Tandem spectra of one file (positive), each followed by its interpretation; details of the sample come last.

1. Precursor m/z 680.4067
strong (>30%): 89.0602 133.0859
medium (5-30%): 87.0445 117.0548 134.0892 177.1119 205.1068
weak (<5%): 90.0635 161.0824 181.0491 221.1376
Ion C29H62NO16+, likely [M+NH4]+ of C29H58O16; structure open. This scan alone may not settle the call. (p = 0.78). Observed at 172 s.
Structure candidates for C29H58O16 [M+NH4]+, most likely first: O=C(O)CCOCCOCCOCCOCCOCCOCCOCCOCCOCCOCCOCCOCCOCCO: 15%; COC(=O)COCCOCCOCCOCCOCCOCCOCCOCCOCCOCCOCCOCCOCCO: 8%; O=COCCOCCOCCOCCOCCOCCOCCOCCOCCOCCOCCOCCOCCOCCO (in silico): 3%; none of these: 74%
Peak assignments: m/z 221.1376 C10H21O5+; m/z 205.1068 C9H17O5+; m/z 181.0491 C9H9O4+; m/z 177.1119 C8H17O4+; m/z 117.0548 C5H9O3+; m/z 89.0602 C4H9O2+; m/z 87.0445 C4H7O2+

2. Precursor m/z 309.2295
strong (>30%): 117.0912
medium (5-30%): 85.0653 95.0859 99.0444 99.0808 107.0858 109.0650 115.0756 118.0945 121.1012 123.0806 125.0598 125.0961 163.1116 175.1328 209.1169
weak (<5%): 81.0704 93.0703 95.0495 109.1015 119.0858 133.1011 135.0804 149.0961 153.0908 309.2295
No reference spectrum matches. No formula scored well. By mass alone: 121.1012 C9H13+, 117.0912 C6H13O2+, 109.0650 C7H9O+, 107.0858 C8H11+, 99.0808 C6H11O+, 99.0444 C5H7O2+, 95.0859 C7H11+, 85.0653 C5H9O+. Observed at 171 s.

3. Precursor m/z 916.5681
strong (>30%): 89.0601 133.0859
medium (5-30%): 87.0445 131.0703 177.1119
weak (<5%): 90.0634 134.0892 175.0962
Likely OCCOCCOCCOCCOCCOCCOCCOCCOCCOCCOCCOCCOCCOCCOCCOCCOCCOCCOCCOCCO (C40H82O21, [M+NH4]+). Class: Organooxygen compounds. (p = 0.77). Observed at 174 s.
Structure candidates for C40H82O21 [M+NH4]+, most likely first: OCCOCCOCCOCCOCCOCCOCCOCCOCCOCCOCCOCCOCCOCCOCCOCCOCCOCCOCCOCCO: 77%; none of these: 23%
Peak assignments: m/z 177.1119 C8H17O4+ from *CCOCCOCCOCCO; m/z 175.0962 C8H15O4+; m/z 131.0703 C6H11O3+; m/z 89.0601 C4H9O2+ from *CCOCCO; m/z 87.0445 C4H7O2+

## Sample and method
Source given for the study: drinking fountain
Instrument: Q Exactive
Preparation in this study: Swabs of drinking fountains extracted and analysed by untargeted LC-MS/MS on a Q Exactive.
Material: drinking fountain swab
Setting: public drinking fountain
Project: Wide MS Course Human Habitat Group 5
